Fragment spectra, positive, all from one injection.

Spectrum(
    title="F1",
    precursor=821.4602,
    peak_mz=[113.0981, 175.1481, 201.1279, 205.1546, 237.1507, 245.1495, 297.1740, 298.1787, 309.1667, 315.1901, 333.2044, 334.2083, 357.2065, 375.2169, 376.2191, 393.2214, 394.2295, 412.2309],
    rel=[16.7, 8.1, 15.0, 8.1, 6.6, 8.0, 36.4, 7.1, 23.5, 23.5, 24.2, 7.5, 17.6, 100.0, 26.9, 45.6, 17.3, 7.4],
    ann=["", "C13H19+", "C14H17O+", "", "C14H21O3+", "", "", "", "", "", "C20H29O4+", "", "C22H29O4+", "C22H31O5+", "", "C29H29O+", "", ""]
)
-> Best ion formula, uncertain: C44H69O14+. (p = 0.84). tR 13.2 min.

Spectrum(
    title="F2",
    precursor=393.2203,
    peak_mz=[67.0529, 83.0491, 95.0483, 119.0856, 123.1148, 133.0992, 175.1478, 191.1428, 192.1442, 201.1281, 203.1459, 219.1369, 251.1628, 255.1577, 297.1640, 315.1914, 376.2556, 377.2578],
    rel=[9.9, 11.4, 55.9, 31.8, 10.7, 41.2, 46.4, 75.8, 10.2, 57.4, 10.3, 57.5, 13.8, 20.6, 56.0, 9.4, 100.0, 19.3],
    ann=["C5H7+", "C5H7O+", "C6H7O+", "C9H11+", "C9H15+", "C10H13+", "C13H19+", "C13H19O+", "", "C14H17O+", "", "", "", "", "C23H21+", "", "", ""]
)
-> Best ion formula, uncertain: C29H29O+. Possibly formed in the source. (p = 0.73). tR 13.2 min.

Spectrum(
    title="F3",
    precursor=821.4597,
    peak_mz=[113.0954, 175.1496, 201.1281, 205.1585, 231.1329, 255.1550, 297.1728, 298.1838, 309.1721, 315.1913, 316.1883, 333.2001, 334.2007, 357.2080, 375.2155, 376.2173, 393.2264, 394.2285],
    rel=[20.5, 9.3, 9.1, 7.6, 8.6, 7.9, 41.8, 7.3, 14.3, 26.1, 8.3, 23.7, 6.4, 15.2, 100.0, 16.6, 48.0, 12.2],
    ann=["C7H13O+", "C13H19+", "C14H17O+", "C14H21O+", "", "", "C16H25O5+", "", "C17H25O5+", "", "", "", "", "", "C22H31O5+", "", "C22H33O6+", ""]
)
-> Best ion formula, uncertain: C44H69O14+. (p = 0.84). tR 13.3 min.

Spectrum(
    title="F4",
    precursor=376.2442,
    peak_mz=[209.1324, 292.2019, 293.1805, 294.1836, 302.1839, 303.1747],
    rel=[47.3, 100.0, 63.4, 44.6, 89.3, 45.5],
    ann=["", "", "", "C20H24NO+", "", ""]
)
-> Best ion formula, uncertain: C22H34NO4+. This scan alone may not settle the call. (p = 0.71). tR 24.0 min.
Possible structures for C22H33NO4 [M+H]+ (probability): Neotuberostemonine, CCC1C2CCCCN3C(C4CC(C)C(=O)O4)CC(C4C(C)C(=O)OC14)C23 (0.13); something else (0.87)

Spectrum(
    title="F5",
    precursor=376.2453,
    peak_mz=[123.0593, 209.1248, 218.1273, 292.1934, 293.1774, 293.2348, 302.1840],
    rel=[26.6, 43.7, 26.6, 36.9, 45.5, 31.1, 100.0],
    ann=["", "", "", "C17H26NO3+", "", "", ""]
)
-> Best ion formula, uncertain: C22H34NO4+. This scan alone may not settle the call. (p = 0.71). tR 24.1 min.
Possible structures for C22H33NO4 [M+H]+ (probability): Neotuberostemonine, CCC1C2CCCCN3C(C4CC(C)C(=O)O4)CC(C4C(C)C(=O)OC14)C23 (0.13); something else (0.87)

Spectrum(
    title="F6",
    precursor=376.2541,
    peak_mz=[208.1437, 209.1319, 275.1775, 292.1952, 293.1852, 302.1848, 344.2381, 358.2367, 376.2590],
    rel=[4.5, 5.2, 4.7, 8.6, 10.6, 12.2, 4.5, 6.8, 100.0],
    ann=["C11H18N3O+", "", "C16H23N2O2+", "", "C16H25N2O3+", "C17H24N3O2+", "", "", "C21H34N3O3+ precursor"]
)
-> Best ion formula, uncertain: C21H34N3O3+. This scan alone may not settle the call. (p = 0.69). tR 24.6 min.
Possible structures for C21H33N3O3 [M+H]+ (probability): CC(C)(C)C(=O)Nc1cc(NC(=O)C(C)(C)C)cc(NC(=O)C(C)(C)C)c1 (0.44); something else (0.56)

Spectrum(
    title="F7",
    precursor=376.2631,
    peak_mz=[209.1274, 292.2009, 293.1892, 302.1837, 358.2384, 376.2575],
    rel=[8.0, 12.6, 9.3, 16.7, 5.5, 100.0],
    ann=["C11H17N2O2+", "C16H26N3O2+", "", "C17H24N3O2+", "", "C21H34N3O3+ precursor"]
)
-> [M+H]+ of C21H33N3O3; a weak lead is CC(C)(C)C(=O)Nc1cc(NC(=O)C(C)(C)C)cc(NC(=O)C(C)(C)C)c1 or something close to it. (p = 0.51). tR 24.8 min.
Possible structures for C21H33N3O3 [M+H]+ (probability): CC(C)(C)C(=O)Nc1cc(NC(=O)C(C)(C)C)cc(NC(=O)C(C)(C)C)c1 (0.26); N-[3,5-bis(2-methylbutanoylamino)phenyl]-2-methylbutanamide, CCC(C)C(=O)Nc1cc(NC(=O)C(C)CC)cc(NC(=O)C(C)CC)c1 (0.07); CC(C)(C)C(=O)Nc1ccc(NC(=O)C(C)(C)C)c(NC(=O)C(C)(C)C)c1 (0.04); N-[3,5-bis(3-methylbutanoylamino)phenyl]-3-methylbutanamide, CC(C)CC(=O)Nc1cc(NC(=O)CC(C)C)cc(NC(=O)CC(C)C)c1 (0.04); something else (0.59)

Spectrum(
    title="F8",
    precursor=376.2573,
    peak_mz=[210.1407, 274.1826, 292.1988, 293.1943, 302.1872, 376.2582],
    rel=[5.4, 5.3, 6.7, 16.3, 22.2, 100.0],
    ann=["", "C17H24NO2+", "C16H26N3O2+", "", "C17H24N3O2+", "C21H34N3O3+ precursor"]
)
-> Tentatively CC(C)(C)C(=O)Nc1cc(NC(=O)C(C)(C)C)cc(NC(=O)C(C)(C)C)c1 (C21H33N3O3, [M+H]+). Likely class: Benzene and substituted derivatives. This scan alone may not settle the call. (p = 0.63). tR 25.0 min.
Possible structures for C21H33N3O3 [M+H]+ (probability): CC(C)(C)C(=O)Nc1cc(NC(=O)C(C)(C)C)cc(NC(=O)C(C)(C)C)c1 (0.63); something else (0.37)

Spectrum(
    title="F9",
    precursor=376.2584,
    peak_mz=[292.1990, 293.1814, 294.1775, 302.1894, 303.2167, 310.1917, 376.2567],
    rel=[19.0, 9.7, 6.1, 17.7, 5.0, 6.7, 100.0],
    ann=["C16H26N3O2+", "", "C15H24N3O3+", "C17H24N3O2+", "", "C19H24N3O+", "C21H34N3O3+ precursor"]
)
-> Tentatively CC(C)(C)C(=O)Nc1cc(NC(=O)C(C)(C)C)cc(NC(=O)C(C)(C)C)c1 (C21H33N3O3, [M+H]+). This scan alone may not settle the call. (p = 0.63). tR 25.2 min.
Possible structures for C21H33N3O3 [M+H]+ (probability): CC(C)(C)C(=O)Nc1cc(NC(=O)C(C)(C)C)cc(NC(=O)C(C)(C)C)c1 (0.63); something else (0.37)

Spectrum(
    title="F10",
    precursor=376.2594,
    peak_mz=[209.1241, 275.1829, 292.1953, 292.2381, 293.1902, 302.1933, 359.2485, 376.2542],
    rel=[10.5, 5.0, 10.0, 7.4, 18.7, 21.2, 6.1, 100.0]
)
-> Best ion formula, uncertain: C21H34N3O3+. tR 25.6 min.

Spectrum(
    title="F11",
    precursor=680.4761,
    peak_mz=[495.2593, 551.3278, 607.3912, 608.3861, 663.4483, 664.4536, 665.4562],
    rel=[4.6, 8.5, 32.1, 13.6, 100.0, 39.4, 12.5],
    ann=["", "C34H48O4P+", "C38H56O4P+", "C37H55NO4P+", "C42H64O4P+", "", ""]
)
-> Best ion formula, uncertain: C42H67NO4P+. Another ion of the same compound would help confirm this. (p = 0.51). tR 26.1 min.

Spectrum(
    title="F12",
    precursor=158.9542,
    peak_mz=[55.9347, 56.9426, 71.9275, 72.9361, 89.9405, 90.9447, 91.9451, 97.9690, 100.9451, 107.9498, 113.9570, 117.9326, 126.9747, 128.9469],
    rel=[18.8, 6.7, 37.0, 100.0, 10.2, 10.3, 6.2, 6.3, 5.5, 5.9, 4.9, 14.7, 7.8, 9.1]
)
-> Likely inorganic or metal-containing ion. (p = 0.80). tR 27.7 min.

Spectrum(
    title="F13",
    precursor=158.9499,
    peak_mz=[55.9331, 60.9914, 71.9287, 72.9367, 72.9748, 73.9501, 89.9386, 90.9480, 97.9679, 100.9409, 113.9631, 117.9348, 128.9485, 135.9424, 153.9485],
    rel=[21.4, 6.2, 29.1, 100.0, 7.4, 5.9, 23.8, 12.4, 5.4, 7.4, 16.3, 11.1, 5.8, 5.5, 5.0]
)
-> Likely inorganic or metal-containing ion. (p = 0.80). tR 27.7 min.

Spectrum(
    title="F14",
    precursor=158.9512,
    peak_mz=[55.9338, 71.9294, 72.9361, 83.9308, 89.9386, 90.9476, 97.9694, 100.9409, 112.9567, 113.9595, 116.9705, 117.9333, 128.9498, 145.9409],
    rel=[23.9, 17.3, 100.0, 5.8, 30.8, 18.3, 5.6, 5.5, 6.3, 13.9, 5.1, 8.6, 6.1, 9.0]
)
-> Likely inorganic or metal-containing ion. (p = 0.80). tR 27.7 min.

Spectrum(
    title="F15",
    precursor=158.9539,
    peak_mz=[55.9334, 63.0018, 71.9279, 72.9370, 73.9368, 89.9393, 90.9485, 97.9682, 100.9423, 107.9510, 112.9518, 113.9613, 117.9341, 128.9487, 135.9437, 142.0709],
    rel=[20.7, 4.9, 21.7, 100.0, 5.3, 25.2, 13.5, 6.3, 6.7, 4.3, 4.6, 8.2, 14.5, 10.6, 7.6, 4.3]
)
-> Likely inorganic or metal-containing ion. (p = 0.80). tR 27.7 min.

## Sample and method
Organism: Eremophila recurva
Mass spectrometer: micrOTOF-Q II
Study design: Leaf extracts of 291 species and subspecies of the plant tribe Myoporeae, mainly Eremophila, were profiled by untargeted LC-MS/MS to build a molecular network of chemical diversity. Samples are grouped by phylogenetic clade, leaf traits, pollination, distribution and traditional use. Pooled QC samples are included.
Sample: phylogenetic clade: h10; material: leaf extract; setting: eremean
Data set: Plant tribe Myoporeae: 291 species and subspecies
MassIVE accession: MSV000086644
